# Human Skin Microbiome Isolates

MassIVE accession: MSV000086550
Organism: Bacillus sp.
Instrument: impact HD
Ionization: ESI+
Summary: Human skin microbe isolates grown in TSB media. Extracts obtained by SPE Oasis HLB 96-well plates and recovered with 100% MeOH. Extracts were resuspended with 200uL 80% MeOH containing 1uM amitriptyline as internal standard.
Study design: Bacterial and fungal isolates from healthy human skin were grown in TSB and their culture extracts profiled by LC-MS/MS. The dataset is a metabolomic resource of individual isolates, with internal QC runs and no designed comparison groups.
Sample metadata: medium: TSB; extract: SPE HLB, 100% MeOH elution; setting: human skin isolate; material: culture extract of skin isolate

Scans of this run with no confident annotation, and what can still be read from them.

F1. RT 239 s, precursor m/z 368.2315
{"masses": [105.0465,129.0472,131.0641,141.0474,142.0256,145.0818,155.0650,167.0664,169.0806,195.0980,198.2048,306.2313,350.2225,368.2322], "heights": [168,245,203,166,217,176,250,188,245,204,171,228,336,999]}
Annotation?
Formula: undetermined. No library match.

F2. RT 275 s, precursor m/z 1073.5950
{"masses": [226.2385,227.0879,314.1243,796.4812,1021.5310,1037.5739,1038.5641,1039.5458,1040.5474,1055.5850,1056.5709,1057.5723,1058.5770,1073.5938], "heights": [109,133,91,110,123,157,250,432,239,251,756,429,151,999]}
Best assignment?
Neutral losses: H2O to 1055.5850, 2 H2O to 1037.5739. Formula: undetermined. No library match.

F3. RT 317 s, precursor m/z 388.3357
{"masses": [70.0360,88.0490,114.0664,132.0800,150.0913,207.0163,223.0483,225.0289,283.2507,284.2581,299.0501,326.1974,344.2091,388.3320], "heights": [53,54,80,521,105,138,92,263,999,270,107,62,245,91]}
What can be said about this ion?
By mass alone: 150.0913 C9H12NO+, 114.0664 C4H8N3O+. Formula: undetermined. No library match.

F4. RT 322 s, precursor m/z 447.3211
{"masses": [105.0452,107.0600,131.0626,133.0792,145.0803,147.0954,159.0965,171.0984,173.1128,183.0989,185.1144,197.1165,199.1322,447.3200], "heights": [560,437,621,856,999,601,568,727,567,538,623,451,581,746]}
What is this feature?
By mass alone: 107.0600 C6H7N2+, 105.0452 C6H5N2+. Formula: undetermined. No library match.

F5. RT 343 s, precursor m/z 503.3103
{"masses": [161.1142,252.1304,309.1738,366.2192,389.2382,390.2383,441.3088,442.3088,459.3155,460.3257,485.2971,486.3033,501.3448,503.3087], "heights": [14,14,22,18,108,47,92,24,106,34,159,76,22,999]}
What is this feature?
Best ion formula, uncertain: C26H44N2NaO6+.

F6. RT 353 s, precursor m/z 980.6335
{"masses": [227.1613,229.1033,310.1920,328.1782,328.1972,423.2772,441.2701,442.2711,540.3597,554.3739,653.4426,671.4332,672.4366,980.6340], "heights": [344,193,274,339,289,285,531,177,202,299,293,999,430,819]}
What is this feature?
Formula: undetermined. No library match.

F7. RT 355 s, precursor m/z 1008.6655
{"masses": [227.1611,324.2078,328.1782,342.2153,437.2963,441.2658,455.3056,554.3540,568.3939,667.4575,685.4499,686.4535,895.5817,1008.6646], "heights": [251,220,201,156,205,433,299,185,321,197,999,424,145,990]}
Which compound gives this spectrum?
Formula: undetermined. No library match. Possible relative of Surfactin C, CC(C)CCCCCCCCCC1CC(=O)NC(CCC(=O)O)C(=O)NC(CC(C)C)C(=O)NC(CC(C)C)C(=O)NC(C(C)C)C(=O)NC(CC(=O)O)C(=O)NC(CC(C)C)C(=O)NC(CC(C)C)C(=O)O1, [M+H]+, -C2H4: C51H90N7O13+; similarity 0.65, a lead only.

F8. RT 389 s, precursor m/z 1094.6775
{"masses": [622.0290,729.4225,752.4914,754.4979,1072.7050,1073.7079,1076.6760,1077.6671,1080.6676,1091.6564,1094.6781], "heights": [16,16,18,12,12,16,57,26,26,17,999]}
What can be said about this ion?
Best ion formula, uncertain: C58H92N7O13+. A better scan would help confirm this.

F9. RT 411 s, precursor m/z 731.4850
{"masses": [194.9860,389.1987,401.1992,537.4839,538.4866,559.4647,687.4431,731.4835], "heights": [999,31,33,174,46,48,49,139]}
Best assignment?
Best ion formula, uncertain: C37H73NaO10P+. This ion alone may not settle the call.

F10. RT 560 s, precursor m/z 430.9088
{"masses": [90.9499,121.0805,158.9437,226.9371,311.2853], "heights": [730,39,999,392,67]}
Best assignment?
Reads as inorganic or metal-containing ion.
